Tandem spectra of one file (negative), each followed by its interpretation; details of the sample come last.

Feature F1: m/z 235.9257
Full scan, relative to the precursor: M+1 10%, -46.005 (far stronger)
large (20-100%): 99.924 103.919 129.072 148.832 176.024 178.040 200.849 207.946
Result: Reads as inorganic or metal-containing ion. A better scan would help confirm this. Retention time: 81 s. Collision energy 21.5.

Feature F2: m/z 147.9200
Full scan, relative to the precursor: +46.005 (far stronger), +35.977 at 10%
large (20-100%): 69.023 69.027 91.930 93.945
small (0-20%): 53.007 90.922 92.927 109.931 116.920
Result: Reads as inorganic or metal-containing ion. A better scan would help confirm this. Retention time: 79 s. Collision energy 21.5.

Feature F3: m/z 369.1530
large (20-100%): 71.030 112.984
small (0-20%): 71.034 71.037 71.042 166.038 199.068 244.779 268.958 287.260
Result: Ion formula probably C16H26NaO8-. This ion alone may not settle the call. Retention time: 81 s. Collision energy 21.5.

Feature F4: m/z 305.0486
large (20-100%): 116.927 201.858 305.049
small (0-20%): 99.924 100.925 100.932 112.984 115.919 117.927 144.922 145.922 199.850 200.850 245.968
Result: Reads as inorganic or metal-containing ion. The spectrum may be mixed. Retention time: 83 s. Collision energy 21.5.

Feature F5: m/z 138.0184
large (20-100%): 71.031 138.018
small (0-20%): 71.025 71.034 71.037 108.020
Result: Reads as inorganic or metal-containing ion. A better scan would help confirm this. Retention time: 83 s. Collision energy 21.5.

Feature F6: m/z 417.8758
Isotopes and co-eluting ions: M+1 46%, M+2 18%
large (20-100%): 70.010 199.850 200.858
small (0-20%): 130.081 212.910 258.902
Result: Reads as inorganic or metal-containing ion. Retention time: 81 s. Collision energy 21.5.

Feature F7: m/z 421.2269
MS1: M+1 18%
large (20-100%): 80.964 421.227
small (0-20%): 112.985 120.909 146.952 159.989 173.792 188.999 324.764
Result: Likely formula C20H38O7S ([M-H]-, ion C20H37O7S-). Retention time: 79 s. Collision energy 21.5.

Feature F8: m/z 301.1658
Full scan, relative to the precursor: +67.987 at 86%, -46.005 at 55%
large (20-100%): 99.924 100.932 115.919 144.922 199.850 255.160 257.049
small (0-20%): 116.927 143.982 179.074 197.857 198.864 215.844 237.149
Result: Ion formula C15H25O6-; adduct and structure open. Some main peaks are unassigned, so the spectrum may be mixed. Retention time: 81 s. Collision energy 21.5.

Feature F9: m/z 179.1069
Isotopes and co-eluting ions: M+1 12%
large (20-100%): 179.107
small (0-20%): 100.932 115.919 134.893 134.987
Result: Reads as inorganic or metal-containing ion. Retention time: 80 s. Collision energy 21.5.

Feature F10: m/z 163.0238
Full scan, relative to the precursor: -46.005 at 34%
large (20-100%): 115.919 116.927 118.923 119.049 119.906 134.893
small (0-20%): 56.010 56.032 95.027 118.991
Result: Reads as inorganic or metal-containing ion. Retention time: 81 s. Collision energy 21.5.

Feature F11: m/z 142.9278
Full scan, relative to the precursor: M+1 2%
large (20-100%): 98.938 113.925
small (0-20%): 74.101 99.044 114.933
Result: Reads as inorganic or metal-containing ion. A better scan would help confirm this. Retention time: 79 s. Collision energy 21.5.

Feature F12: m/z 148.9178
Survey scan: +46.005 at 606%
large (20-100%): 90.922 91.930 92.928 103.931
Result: Reads as inorganic or metal-containing ion. A better scan would help confirm this. Retention time: 81 s. Collision energy 21.5.

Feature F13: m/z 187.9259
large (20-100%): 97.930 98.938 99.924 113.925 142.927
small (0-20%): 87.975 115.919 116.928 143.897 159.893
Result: Reads as inorganic or metal-containing ion. Retention time: 82 s. Collision energy 21.5.

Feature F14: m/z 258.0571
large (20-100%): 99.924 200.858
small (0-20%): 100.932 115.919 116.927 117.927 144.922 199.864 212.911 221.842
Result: Reads as inorganic or metal-containing ion. The spectrum may be mixed. Retention time: 79 s. Collision energy 21.5.

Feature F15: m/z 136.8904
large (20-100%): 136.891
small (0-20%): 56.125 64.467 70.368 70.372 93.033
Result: Reads as inorganic or metal-containing ion. A better scan would help confirm this. The spectrum may be mixed. Retention time: 82 s. Collision energy 21.5.

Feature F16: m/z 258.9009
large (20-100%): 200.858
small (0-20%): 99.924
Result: Reads as inorganic or metal-containing ion. A better scan would help confirm this. Retention time: 83 s. Collision energy 21.5.

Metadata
Sample origin: Solanum lycopersicum
Mass spectrometer: Thermo Q Exactive Plus Orbitrap
Material: roots
Strain: Moneymaker
Method: C30 reversed phase, negative mode
Treatment: control (no waterlogging)
Extract: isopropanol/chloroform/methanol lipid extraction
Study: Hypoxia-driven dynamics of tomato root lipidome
